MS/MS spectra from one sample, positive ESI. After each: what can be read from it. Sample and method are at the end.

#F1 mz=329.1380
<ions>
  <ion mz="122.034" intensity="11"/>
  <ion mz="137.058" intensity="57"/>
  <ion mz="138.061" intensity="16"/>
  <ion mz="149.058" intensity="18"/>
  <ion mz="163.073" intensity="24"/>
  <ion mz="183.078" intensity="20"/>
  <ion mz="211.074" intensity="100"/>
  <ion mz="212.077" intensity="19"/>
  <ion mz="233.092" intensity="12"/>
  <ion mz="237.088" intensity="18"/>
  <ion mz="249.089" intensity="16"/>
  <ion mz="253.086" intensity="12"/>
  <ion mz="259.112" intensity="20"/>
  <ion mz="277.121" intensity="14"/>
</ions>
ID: Neutral losses: C6H10O4 to 183.078. Tentative composition C19H21O5+. Confidence 0.80. It comes off at 221 s.
Chance of each structure for C19H20O5 [M+H]+: Casuarinondiol, O=C1CCC(O)Cc2ccc(O)c(c2)-c2cc(ccc2O)CC1O 5%; COc1cc(CC2COC(=O)C2Cc2ccc(O)cc2)ccc1O 3%; COc1cc(CC2C(=O)OCC2Cc2ccc(O)cc2)ccc1O 3%; not listed 89%

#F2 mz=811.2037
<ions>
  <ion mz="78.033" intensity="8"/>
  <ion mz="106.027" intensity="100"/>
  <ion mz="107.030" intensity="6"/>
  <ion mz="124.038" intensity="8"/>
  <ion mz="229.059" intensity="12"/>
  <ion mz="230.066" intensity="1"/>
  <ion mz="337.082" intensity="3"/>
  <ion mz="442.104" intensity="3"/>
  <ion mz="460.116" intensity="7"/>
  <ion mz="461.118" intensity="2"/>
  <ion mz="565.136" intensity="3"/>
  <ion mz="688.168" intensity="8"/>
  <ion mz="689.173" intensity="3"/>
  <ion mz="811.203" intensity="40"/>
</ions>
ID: [M+H]+ of C42H30N6O12, probably inositol hexanicotinate, O=C(OC1C(OC(=O)c2cccnc2)C(OC(=O)c2cccnc2)C(OC(=O)c2cccnc2)C(OC(=O)c2cccnc2)C1OC(=O)c1cccnc1)c1cccnc1. Likely class: Carboxylic acids and derivatives. Confidence 0.81. It comes off at 266 s.
Chance of each structure for C42H30N6O12 [M+H]+: inositol hexanicotinate, O=C(OC1C(OC(=O)c2cccnc2)C(OC(=O)c2cccnc2)C(OC(=O)c2cccnc2)C(OC(=O)c2cccnc2)C1OC(=O)c1cccnc1)c1cccnc1 81%; not listed 19%

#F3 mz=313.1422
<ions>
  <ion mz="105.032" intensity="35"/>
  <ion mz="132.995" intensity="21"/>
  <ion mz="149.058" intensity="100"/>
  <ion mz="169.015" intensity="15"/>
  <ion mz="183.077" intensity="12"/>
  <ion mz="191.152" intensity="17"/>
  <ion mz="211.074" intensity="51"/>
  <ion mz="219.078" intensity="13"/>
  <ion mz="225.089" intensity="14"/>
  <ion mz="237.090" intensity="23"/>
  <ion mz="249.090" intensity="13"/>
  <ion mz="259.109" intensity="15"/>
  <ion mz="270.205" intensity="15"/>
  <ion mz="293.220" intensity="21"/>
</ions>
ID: Neutral losses: 3 H2O to 259.109. Main product ions: 211.074 C14H11O2+, 149.058 C9H9O2+, 105.032 C7H5O+. Tentative composition C19H21O4+. Confidence 0.50. It comes off at 203 s.

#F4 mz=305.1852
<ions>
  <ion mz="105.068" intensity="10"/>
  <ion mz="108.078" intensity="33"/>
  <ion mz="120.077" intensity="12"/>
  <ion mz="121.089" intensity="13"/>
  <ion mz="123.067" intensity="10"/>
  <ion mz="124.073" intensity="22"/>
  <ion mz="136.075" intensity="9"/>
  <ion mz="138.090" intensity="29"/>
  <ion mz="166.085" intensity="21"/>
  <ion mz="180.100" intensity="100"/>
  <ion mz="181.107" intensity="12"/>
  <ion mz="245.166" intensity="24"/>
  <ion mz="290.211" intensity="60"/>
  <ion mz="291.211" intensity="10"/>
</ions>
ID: Ion formula C17H25N2O3+; adduct and structure open. This scan alone may not settle the call. Confidence 0.95. It comes off at 223 s.

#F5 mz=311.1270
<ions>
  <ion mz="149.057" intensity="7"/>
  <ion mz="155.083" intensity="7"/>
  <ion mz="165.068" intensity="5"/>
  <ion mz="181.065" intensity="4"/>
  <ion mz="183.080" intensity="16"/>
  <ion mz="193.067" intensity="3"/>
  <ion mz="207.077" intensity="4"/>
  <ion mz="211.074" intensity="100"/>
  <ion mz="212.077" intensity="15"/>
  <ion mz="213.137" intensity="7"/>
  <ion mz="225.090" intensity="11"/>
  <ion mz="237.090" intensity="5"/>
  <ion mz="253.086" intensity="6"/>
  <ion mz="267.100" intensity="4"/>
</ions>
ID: C19H19O4+; most likely C19H18O4 as [M+H]+. No structure assigned. Confidence 0.72. It comes off at 219 s.
Chance of each structure for C19H18O4 [M+H]+: O=C1CCc2ccc(O)c(c2)-c2cc(ccc2O)CCC(=O)C1 (in silico) 7%; O=C1C=CC(O)Cc2ccc(O)c(c2)-c2cc(ccc2O)CC1 6%; not listed 87%

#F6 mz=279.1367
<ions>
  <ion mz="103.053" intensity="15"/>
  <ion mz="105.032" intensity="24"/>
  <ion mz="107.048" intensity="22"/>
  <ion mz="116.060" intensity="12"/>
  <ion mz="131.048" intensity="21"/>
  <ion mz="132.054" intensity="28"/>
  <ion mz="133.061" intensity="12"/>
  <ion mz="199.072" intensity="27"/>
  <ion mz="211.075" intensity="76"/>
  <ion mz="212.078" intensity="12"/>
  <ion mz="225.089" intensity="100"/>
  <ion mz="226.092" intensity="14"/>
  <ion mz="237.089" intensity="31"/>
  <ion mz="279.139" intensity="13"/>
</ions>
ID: Neutral losses: C3H6 to 237.089, C5H8 to 211.075. C19H19O2+; most likely C19H18O2 as [M+H]+. No structure assigned. Confidence 0.84. It comes off at 226 s.
Chance of each structure: Oc1ccc2cc1Oc1ccc(cc1)CCC=CC=CC2 as [M+H]+ 30%; Oc1ccc2cc1Oc1ccc(cc1)CCC=CC(O)CC2 as [M+H-H2O]+ 5%; not listed 65%

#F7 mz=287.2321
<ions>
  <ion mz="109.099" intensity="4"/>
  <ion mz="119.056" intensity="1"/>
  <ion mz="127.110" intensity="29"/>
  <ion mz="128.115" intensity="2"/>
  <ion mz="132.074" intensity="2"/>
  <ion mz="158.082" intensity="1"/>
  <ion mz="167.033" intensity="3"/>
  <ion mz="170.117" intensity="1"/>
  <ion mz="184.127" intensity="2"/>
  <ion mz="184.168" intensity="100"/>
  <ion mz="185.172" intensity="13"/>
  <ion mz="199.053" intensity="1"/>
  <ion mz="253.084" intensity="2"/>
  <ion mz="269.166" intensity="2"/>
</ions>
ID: Fragments: 184.168 C11H22NO+, 127.110 C8H15O+. [M+H]+ of C15H30N2O3, probably carboxymethyl-dimethyl-[3-(octanoylamino)propyl]azanium, CCCCCCCC(=O)NCCC[N+](C)(C)CC(=O)[O-]. Confidence 0.82. It comes off at 222 s.
Chance of each structure for C15H30N2O3 [M+H]+: carboxymethyl-dimethyl-[3-(octanoylamino)propyl]azanium, CCCCCCCC(=O)NCCC[N+](C)(C)CC(=O)[O-] 82%; not listed 18%

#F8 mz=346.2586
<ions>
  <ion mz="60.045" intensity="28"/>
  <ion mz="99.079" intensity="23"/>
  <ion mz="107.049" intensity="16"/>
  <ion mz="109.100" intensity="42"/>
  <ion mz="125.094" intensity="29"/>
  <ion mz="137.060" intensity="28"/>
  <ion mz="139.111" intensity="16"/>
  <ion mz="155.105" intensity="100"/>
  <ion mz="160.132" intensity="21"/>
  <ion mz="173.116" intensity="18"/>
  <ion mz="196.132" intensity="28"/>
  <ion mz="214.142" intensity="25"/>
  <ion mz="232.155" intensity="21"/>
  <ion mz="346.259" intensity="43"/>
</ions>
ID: Fragments: 155.105 C9H15O2+, 109.100 C8H13+. Tentative composition C18H36NO5+. Confidence 0.80. It comes off at 238 s.

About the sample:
Source: Homo sapiens
MS platform: maXis
Preparation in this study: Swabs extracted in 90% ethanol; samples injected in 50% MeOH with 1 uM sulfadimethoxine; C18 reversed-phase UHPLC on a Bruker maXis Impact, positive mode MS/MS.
Sample: material: rectal swab; treatment: before probiotic supplement; clinical group: pregnant; method: C18 RP-UHPLC, positive, Bruker maXis Impact
Project: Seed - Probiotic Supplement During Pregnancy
